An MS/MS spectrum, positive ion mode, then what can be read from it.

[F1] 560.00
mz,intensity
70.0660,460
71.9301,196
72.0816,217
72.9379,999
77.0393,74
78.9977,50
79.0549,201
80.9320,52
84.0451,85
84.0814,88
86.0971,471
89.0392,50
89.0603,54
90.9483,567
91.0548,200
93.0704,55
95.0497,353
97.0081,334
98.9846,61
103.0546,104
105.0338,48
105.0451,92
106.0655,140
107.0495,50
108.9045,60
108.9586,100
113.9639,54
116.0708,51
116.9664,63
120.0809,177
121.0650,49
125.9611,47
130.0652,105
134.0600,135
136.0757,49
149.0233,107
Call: Likely inorganic or metal-containing ion. A better scan would help confirm this. Elutes at 631 s.

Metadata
Acquired on: Q Exactive
Study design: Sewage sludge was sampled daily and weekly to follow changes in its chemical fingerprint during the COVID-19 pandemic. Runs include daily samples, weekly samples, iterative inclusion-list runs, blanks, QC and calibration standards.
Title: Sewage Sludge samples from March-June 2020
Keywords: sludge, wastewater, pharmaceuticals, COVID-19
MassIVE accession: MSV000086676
